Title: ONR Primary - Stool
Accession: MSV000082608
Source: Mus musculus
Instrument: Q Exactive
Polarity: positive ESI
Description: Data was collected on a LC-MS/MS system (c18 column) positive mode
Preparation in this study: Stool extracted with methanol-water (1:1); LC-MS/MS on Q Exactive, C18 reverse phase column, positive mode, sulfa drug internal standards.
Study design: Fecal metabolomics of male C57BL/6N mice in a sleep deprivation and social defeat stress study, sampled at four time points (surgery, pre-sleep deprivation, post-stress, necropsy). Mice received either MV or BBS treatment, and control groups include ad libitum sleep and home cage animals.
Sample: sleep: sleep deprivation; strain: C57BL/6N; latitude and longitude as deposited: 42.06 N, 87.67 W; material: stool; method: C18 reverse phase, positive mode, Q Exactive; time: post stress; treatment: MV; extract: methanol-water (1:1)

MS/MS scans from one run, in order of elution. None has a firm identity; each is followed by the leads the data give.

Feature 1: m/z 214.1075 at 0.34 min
strong (>30%): 70.0654 [C4H8N+] 72.0810 [C4H10N+] 168.1018 [C9H14NO2+ loss of CH2O2] 196.0602 214.1071 [C10H16NO4+ precursor]
medium (5-30%): 84.0808 [C5H10N+] 86.0965 [C5H12N+] 110.0712 116.0705 [C5H10NO2+ loss of C5H6O2] 150.0913 [C9H12NO+ loss of CH2O2 + H2O] 152.0705 [C8H10NO2+ loss of C2H6O2] 168.0649 [C8H10NO3+ loss of C2H6O] 170.0448 [C7H8NO4+ loss of C3H8] 196.0963 [C10H14NO3+ loss of H2O]
-> Ion C10H16NO4+, likely [M+H]+ of C10H15NO4; structure open. Likely class: Carboxylic acids and derivatives. Confidence 0.73.
Ranked candidates for C10H15NO4 [M+H]+: 0.14 CC(=O)C=CC(=O)NC(C(=O)O)C(C)C (in silico) | 0.07 CC1(C)OC(=O)CC2C(C(=O)O)NCC21 | 0.79 not listed

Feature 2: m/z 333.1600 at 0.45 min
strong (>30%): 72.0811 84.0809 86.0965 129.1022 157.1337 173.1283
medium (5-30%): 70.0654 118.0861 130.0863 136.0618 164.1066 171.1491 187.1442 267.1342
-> Low-mass fragments fit 173.1283 C8H17N2O2+, 171.1491 C9H19N2O+, 157.1337 C8H17N2O+, 136.0618 C5H6N5+, 130.0863 C6H12NO2+, 129.1022 C6H13N2O+, 118.0861 C5H12NO2+, 86.0965 C5H12N+, 84.0809 C5H10N+, 72.0811 C4H10N+, 70.0654 C4H8N+. Tentative formulas, best first: C21H21N2O2+, score 0.16. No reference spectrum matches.

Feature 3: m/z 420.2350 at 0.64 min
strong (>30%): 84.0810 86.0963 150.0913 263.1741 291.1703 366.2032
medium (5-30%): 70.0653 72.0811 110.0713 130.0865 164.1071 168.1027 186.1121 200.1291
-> Losses from the precursor: 3 H2O to 366.2032. Low-mass fragments fit 164.1071 C10H14NO+, 150.0913 C9H12NO+, 130.0865 C6H12NO2+, 110.0713 C5H8N3+, 86.0963 C5H12N+, 84.0810 C5H10N+, 72.0811 C4H10N+, 70.0653 C4H8N+. No confident formula. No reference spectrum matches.

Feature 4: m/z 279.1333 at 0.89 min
strong (>30%): 70.0655 [C4H8N+] 84.0809 [C5H10N+] 120.0807 [C8H10N+] 136.0758 [C8H10NO+] 279.1341 [C14H19N2O4+ precursor]
medium (5-30%): 55.0549 [C4H7+] 72.0811 [C4H10N+] 84.0447 [C4H6NO+] 86.0965 [C5H12N+] 112.1120 [C7H14N+] 116.0709 [C5H10NO2+] 175.0877 179.0813 [C9H11N2O2+] 234.1111
-> Ion C14H19N2O4+, likely [M+H]+ of C14H18N2O4; structure open. A better scan would help confirm this. Confidence 0.73.

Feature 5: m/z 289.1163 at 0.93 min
strong (>30%): 70.0654 [C4H8N+] 86.0966 [C5H12N+] 105.0697 [C8H9+] 261.0552 289.1174 [C13H18N2NaO4+ precursor]
medium (5-30%): 84.0445 [C4H6NO+] 84.0810 [C5H10N+] 130.0872 [C6H12NO2+] 144.1024 [C7H14NO2+] 175.1186 243.0765 245.0896 [C11H14N2NaO3+ loss of C2H4O] 271.1076 279.0647
-> Tentatively H-Thr-Phe-OH, CC(O)C(N)C(=O)NC(Cc1ccccc1)C(=O)O or a related isomer (C13H18N2O4, [M+Na]+). Another ion of the same compound would help confirm this. Confidence 0.62.

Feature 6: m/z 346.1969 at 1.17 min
strong (>30%): 72.0810 [C4H10N+]
medium (5-30%): 70.0654 [C4H8N+] 84.0807 [C5H10N+] 86.0965 [C5H12N+] 150.0913 [C9H12NO+] 217.1544 [C10H21N2O3+] 229.1185 [C10H17N2O4+] 309.1779
weak (<5%): 55.0548 81.0334 84.0446 [C4H6NO+] 110.0710 129.1024 186.1117
-> Ion C15H28N3O6+, likely [M+H]+ of C15H27N3O6; structure open. Confidence 0.88.

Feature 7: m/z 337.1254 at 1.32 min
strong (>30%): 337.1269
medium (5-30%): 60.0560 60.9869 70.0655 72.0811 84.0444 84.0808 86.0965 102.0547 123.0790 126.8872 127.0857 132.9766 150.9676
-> Low-mass fragments fit 102.0547 C4H8NO2+, 86.0965 C5H12N+, 84.0808 C5H10N+, 84.0444 C4H6NO+, 72.0811 C4H10N+, 70.0655 C4H8N+. No confident formula. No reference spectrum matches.

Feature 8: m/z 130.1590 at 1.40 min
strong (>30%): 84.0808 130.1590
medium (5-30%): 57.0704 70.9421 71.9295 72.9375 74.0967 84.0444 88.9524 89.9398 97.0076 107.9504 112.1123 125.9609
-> Tentative composition C8H20N+.

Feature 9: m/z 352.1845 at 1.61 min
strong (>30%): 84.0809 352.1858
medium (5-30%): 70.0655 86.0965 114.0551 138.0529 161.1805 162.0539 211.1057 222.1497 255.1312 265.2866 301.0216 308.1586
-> Low-mass fragments fit 114.0551 C5H8NO2+, 86.0965 C5H12N+, 84.0809 C5H10N+, 70.0655 C4H8N+. No confident formula. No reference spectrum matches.

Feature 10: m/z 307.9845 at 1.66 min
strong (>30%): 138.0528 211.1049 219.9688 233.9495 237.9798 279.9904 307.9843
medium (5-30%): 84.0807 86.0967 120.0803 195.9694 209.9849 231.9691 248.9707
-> Likely inorganic or metal-containing ion. Confidence 0.80.

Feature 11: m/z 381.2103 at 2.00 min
strong (>30%): 72.0810 [C4H10N+] 268.1262 [C10H19N3NaO4+] 381.2101 [C16H30N4NaO5+ precursor]
medium (5-30%): 70.0655 [C4H8N+] 84.0811 [C5H10N+] 86.0968 [C5H12N+] 110.0717 [C5H8N3+] 120.0810 [C8H10N+] 129.1022 [C6H13N2O+] 150.0914 [C9H12NO+] 169.0591 [C5H10N2NaO3+] 171.1493 [C9H19N2O+] 192.2197 250.1178
-> Ion C16H30N4NaO5+, likely [M+Na]+ of C16H30N4O5; structure open. Confidence 0.86.

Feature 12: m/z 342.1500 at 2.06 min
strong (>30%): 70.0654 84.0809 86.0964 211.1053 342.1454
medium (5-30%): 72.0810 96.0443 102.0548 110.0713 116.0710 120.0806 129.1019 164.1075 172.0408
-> Low-mass fragments fit 164.1075 C10H14NO+, 120.0806 C8H10N+, 116.0710 C5H10NO2+, 110.0713 C5H8N3+, 102.0548 C4H8NO2+, 96.0443 C5H6NO+, 86.0964 C5H12N+, 84.0809 C5H10N+, 72.0810 C4H10N+, 70.0654 C4H8N+. Tentative formulas, best first: C11H24N3O9+, score 0.22. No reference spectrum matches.

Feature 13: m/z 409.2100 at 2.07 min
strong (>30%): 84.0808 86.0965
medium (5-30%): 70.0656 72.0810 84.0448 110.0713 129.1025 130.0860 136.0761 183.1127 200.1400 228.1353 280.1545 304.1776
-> Low-mass fragments fit 136.0761 C8H10NO+, 130.0860 C6H12NO2+, 129.1025 C6H13N2O+, 110.0713 C5H8N3+, 86.0965 C5H12N+, 84.0808 C5H10N+, 84.0448 C4H6NO+, 72.0810 C4H10N+, 70.0656 C4H8N+. Tentative formulas, best first: C24H29N2O4+, score 0.11. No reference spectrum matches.

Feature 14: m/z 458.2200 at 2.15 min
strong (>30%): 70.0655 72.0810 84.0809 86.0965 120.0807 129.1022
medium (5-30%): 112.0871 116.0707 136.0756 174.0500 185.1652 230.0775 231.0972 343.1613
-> Low-mass fragments fit 136.0756 C8H10NO+, 129.1022 C6H13N2O+, 120.0807 C8H10N+, 116.0707 C5H10NO2+, 86.0965 C5H12N+, 84.0809 C5H10N+, 72.0810 C4H10N+, 70.0655 C4H8N+. No confident formula. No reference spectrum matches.

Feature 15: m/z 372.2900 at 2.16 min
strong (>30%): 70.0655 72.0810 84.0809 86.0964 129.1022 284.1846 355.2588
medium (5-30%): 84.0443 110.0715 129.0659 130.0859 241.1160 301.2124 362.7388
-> Low-mass fragments fit 129.1022 C6H13N2O+, 129.0659 C5H9N2O2+, 86.0964 C5H12N+, 84.0809 C5H10N+, 84.0443 C4H6NO+, 72.0810 C4H10N+, 70.0655 C4H8N+. No confident formula. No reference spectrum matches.

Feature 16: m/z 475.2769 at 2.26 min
strong (>30%): 86.0965 [C5H12N+] 187.1440 [C9H19N2O2+] 215.1389 [C10H19N2O3+] 261.1442 [C11H21N2O5+]
medium (5-30%): 70.0654 [C4H8N+] 84.0444 [C4H6NO+] 101.0708 [C4H9N2O+] 129.1023 [C6H13N2O+] 148.0604 [C5H10NO4+]
weak (<5%): 72.0809 74.0603 84.0808 110.0712 143.1180
-> Tentative composition C21H39N4O8+. Confidence 0.90.

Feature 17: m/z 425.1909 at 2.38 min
strong (>30%): 70.0654 [C4H8N+] 84.0809 [C5H10N+] 86.0965 [C5H12N+] 116.0705 [C5H10NO2+] 120.0808 [C8H10N+] 341.1495 [C19H21N2O4+ loss of CH8O4] 389.1701 [C20H25N2O6+ loss of 2 H2O]
medium (5-30%): 72.0812 [C4H10N+] 198.0914 [C13H12NO+] 244.0966 [C14H14NO3+] 264.1232 [C14H18NO4+] 270.0271 407.1802 [C20H27N2O7+ loss of H2O] 425.1919 [C20H29N2O8+ precursor]
-> Ion C20H29N2O8+, likely [M+H]+ of C20H28N2O8; structure open. Likely class: Carboxylic acids and derivatives. Confidence 0.87.
Ranked candidates for C20H28N2O8 [M+H]+: 0.12 O=C(CNC(Cc1ccccc1)C(=O)N1CCCC1C(=O)O)C(O)C(O)C(O)CO (in silico) | 0.04 O=C(O)C1CCCN1C(=O)C(Cc1ccccc1)NCC1(O)OC(CO)C(O)C1O (in silico) | 0.84 not listed

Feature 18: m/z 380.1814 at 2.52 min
strong (>30%): 72.0810 [C4H10N+] 120.0807 [C8H10N+] 166.0860 [C9H12NO2+]
medium (5-30%): 70.0655 [C4H8N+] 84.0807 [C5H10N+] 86.0965 [C5H12N+] 88.0394 [C3H6NO2+] 129.1024 [C6H13N2O+] 136.0760 [C8H10NO+] 169.0969 [C8H13N2O2+] 186.1237 [C8H16N3O2+] 187.1075 [C8H15N2O3+] 215.1029 [C9H15N2O4+] 281.1127 [C13H17N2O5+ loss of C5H9NO]
-> Tentatively Val-Asp-Phe, CC(C)C(N)C(=O)NC(CC(=O)O)C(=O)NC(Cc1ccccc1)C(=O)O or a related isomer (C18H25N3O6, [M+H]+). Likely class: Polypeptides. Confidence 0.58.
Ranked candidates for C18H25N3O6 [M+H]+: 0.58 Val-Asp-Phe, CC(C)C(N)C(=O)NC(CC(=O)O)C(=O)NC(Cc1ccccc1)C(=O)O | 0.42 not listed

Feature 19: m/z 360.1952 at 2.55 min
strong (>30%): 70.0654 [C4H8N+] 84.0807 [C5H10N+] 86.0964 [C5H12N+] 104.0527 [C4H10NS+] 229.1545 [C11H21N2O3+]
medium (5-30%): 56.0501 [C3H6N+] 72.0811 [C4H10N+] 98.0601 [C5H8NO+] 120.0812 [C8H10N+] 129.1020 [C6H13N2O+] 136.0760 [C8H10NO+] 201.1058 [C9H17N2OS+] 217.1345 [C13H17N2O+] 360.1969 [C16H30N3O4S+ precursor]
-> Ion C16H30N3O4S+, likely [M+H]+ of C16H29N3O4S; structure open. Confidence 0.86.
Ranked candidates for C16H29N3O4S [M+H]+: 0.20 Met-Pro-Leu, CSCCC(N)C(=O)N1CCCC1C(=O)NC(CC(C)C)C(=O)O | 0.17 Met-Pro-Ile, CCC(C)C(NC(=O)C1CCCN1C(=O)C(N)CCSC)C(=O)O | 0.63 not listed

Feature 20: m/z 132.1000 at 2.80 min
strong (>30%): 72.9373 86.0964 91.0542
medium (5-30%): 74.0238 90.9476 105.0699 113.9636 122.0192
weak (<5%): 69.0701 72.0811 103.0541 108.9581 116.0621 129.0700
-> Ion C6H14NO2+, likely [M+H]+ of C6H13NO2; structure open.

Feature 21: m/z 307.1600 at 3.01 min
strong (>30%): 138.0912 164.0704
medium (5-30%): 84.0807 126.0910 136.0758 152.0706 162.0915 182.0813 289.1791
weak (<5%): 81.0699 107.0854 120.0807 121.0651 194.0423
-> Tentative formulas, best first: C11H23N4O6+, score 0.67. The first would be C11H22N4O6 as [M+H]+. Assuming C11H23N4O6+: main product ions: 182.0813 C9H12NO3+, 164.0704 C9H10NO2+, 162.0915 C10H12NO+, 152.0706 C8H10NO2+, 138.0912 C8H12NO+, 136.0758 C8H10NO+, 126.0910 C7H12NO+, 107.0854 C8H11+, 84.0807 C5H10N+. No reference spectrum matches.

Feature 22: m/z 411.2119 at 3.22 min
strong (>30%): 86.0966 [C5H12N+] 164.1069 [C10H14NO+] 200.1280 [C10H18NO3+] 357.1810 [C20H25N2O4+ loss of 3 H2O]
medium (5-30%): 70.0655 [C4H8N+] 72.0810 [C4H10N+] 84.0809 [C5H10N+] 96.0444 [C5H6NO+] 116.0704 [C5H10NO2+] 166.1227 [C10H16NO+] 182.1180 [C10H16NO2+] 244.0973 375.1906 [C20H27N2O5+ loss of 2 H2O] 393.2243
-> Ion C20H31N2O7+, likely [M+H]+ of C20H30N2O7; structure open. A better scan would help confirm this. Confidence 0.84.

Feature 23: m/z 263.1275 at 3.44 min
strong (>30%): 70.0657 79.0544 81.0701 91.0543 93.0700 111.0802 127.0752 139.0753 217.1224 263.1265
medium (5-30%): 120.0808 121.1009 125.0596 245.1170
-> Losses from the precursor: H2O to 245.1170, CH2O2 to 217.1224. Low-mass fragments fit 127.0752 C7H11O2+, 125.0596 C7H9O2+, 121.1009 C9H13+, 120.0808 C8H10N+, 93.0700 C7H9+, 91.0543 C7H7+, 81.0701 C6H9+, 79.0544 C6H7+, 70.0657 C4H8N+. No confident formula. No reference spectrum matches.

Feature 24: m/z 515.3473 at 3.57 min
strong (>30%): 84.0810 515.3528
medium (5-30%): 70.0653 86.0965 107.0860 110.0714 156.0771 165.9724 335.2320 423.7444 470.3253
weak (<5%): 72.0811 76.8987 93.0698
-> Losses from the precursor: CH3NO to 470.3253. Low-mass fragments fit 110.0714 C5H8N3+, 107.0860 C8H11+, 93.0698 C7H9+, 86.0965 C5H12N+, 84.0810 C5H10N+, 72.0811 C4H10N+, 70.0653 C4H8N+. No confident formula. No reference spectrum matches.

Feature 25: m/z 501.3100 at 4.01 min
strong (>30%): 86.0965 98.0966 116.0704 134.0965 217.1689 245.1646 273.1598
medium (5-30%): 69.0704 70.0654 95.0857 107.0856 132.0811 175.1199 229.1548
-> Low-mass fragments fit 134.0965 C9H12N+, 132.0811 C9H10N+, 116.0704 C5H10NO2+, 107.0856 C8H11+, 98.0966 C6H12N+, 95.0857 C7H11+, 86.0965 C5H12N+, 70.0654 C4H8N+, 69.0704 C5H9+. Tentative formulas, best first: C32H41N2O3+, score 0.35. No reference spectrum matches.

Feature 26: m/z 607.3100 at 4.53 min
strong (>30%): 180.1018 [C10H14NO2+] 303.1694 [C17H23N2O3+]
medium (5-30%): 124.0756 [C7H10NO+] 287.1387 [C16H19N2O3+] 301.1537 [C17H21N2O3+] 305.1487 [C16H21N2O4+]
weak (<5%): 126.0128 140.0688 166.0857 181.1057 214.1053 245.1295 302.1555 368.9110
-> Tentative composition C33H43N4O7+. Likely class: Tetrapyrroles and derivatives. Confidence 0.82.

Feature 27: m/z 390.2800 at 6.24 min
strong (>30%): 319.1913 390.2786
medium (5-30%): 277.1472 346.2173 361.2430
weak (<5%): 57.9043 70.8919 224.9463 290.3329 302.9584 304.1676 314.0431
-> Tentative composition C27H36NO+. A better scan would help confirm this.

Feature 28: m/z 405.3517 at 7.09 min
strong (>30%): 95.0855 [C7H11+] 109.1010 [C8H13+] 201.1625 405.3519 [C30H45+ precursor]
medium (5-30%): 81.0698 [C6H9+] 121.1014 [C9H13+] 133.1010 [C10H13+] 135.1167 [C10H15+] 147.1162 [C11H15+] 159.1167 [C12H15+] 161.1325 [C12H17+] 187.1479 [C14H19+] 189.1631 [C14H21+] 227.1789 [C17H23+]
-> Ion C30H45+, likely [M+H-2H2O]+ of C30H48O2; structure open. Confidence 0.81.

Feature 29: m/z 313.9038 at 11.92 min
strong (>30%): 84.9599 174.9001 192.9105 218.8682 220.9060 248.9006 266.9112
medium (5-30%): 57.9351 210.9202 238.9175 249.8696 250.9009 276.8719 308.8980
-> Likely inorganic or metal-containing ion. Confidence 0.80.
